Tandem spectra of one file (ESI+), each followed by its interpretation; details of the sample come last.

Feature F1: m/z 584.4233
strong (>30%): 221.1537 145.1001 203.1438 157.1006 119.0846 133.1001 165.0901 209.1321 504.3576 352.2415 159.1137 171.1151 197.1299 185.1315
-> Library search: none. Formula: undetermined. By mass alone: 157.1006 C12H13+, 145.1001 C11H13+, 133.1001 C10H13+, 119.0846 C9H11+. Retention time: 779 s.

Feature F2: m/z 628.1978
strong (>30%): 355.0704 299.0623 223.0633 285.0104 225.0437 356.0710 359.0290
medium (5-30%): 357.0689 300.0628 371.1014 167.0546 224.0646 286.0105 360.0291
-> Reads as siloxane background ion. (p = 0.95). Retention time: 794 s.

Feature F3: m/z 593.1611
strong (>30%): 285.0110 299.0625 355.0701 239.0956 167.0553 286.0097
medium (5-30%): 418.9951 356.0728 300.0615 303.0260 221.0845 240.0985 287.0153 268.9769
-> Reads as siloxane background ion. (p = 0.95). Retention time: 795 s.

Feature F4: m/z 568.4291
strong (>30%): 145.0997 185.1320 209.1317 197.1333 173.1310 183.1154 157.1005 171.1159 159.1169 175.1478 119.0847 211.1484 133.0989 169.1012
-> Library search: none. Formula: undetermined. By mass alone: 171.1159 C13H15+, 169.1012 C13H13+, 159.1169 C12H15+, 157.1005 C12H13+, 119.0847 C9H11+. Retention time: 817 s.

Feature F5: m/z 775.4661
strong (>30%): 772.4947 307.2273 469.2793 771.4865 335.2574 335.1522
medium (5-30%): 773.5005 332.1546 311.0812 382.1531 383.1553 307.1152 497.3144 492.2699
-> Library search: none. Formula: undetermined. Retention time: 830 s.

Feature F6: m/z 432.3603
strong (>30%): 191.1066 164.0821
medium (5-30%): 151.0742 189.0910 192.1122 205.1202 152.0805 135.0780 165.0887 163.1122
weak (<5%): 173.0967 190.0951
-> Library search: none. Candidate ion formulas, none certain: C26H46N3O2+ (84% of fragment height). By mass alone: 163.1122 C11H15O+. Retention time: 833 s.

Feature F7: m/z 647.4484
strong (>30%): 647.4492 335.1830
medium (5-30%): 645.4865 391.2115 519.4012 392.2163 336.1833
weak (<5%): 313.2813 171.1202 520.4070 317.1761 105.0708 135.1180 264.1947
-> Tentative composition C36H64NaO8+. (p = 0.60). Retention time: 834 s.

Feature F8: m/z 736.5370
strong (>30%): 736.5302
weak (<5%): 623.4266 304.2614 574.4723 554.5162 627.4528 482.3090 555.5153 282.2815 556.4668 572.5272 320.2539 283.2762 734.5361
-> Tentative composition C40H75NNaO9+. This scan alone may not settle the call. (p = 0.70). Retention time: 845 s.
Annotated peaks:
- 320.2539 = C18H35NNaO2+
- 556.4668 = C34H63NNaO3+
- 736.5302 = precursor

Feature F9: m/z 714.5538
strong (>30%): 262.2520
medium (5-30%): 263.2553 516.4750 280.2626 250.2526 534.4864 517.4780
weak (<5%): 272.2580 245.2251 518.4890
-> Ion C40H76NO9+, likely [M+H]+ of C40H75NO9; structure open. (p = 0.99). Retention time: 846 s.
Annotated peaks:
- 245.2251 = C18H29+
- 250.2526 = C17H32N+
- 262.2520 = C18H32N+
- 272.2580 = C16H34NO2+
- 280.2626 = C18H34NO+
- 516.4750 = C34H62NO2+
- 518.4890 = C34H64NO2+
- 534.4864 = C34H64NO3+

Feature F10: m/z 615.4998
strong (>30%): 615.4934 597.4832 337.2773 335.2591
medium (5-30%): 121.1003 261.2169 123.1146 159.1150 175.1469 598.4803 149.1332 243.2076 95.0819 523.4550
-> Tentative composition C39H67O5+. Retention time: 846 s.

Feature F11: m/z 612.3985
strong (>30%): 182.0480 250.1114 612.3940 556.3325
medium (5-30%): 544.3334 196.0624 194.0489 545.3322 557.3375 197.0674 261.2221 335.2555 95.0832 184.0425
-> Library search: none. Formula: undetermined. Losses from the precursor: C4H8 to 556.3325, C5H8 to 544.3334. Retention time: 850 s.

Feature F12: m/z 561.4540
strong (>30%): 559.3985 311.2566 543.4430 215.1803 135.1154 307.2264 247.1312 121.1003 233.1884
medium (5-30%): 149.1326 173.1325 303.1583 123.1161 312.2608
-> Composition C35H61O5+; not identified further. (p = 1.00). Retention time: 858 s.
Annotated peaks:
- 121.1003 = C9H13+
- 123.1161 = C9H15+
- 135.1154 = C10H15+
- 149.1326 = C11H17+
- 173.1325 = C13H17+
- 233.1884 = C16H25O+
- 247.1312 = C15H19O3+
- 303.1583 = C18H23O4+
- 307.2264 = C19H31O3+
- 311.2566 = C19H35O3+

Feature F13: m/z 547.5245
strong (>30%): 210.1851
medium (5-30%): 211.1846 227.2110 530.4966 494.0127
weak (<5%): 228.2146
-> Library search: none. Candidate ion formulas, none certain: C35H67N2O2+ (49% of fragment height). If C35H67N2O2+: fragment formulas: 227.2110 C13H27N2O+, 210.1851 C13H24NO+. Retention time: 861 s.

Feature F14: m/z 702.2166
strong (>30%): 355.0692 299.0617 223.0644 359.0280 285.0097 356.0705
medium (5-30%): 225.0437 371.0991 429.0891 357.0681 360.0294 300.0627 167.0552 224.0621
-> Reads as siloxane background ion. (p = 0.95). Retention time: 865 s.

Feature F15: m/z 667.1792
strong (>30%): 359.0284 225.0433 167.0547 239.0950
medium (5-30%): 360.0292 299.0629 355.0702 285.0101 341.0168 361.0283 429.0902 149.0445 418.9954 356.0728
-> Reads as siloxane background ion. (p = 0.95). Retention time: 865 s.

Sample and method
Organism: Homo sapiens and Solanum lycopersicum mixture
Acquired on: maXis
Material: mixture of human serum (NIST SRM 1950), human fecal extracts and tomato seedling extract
Serum percent: 0
Extract: 70/30 methanol/water, SPE Oasis HLB
Project: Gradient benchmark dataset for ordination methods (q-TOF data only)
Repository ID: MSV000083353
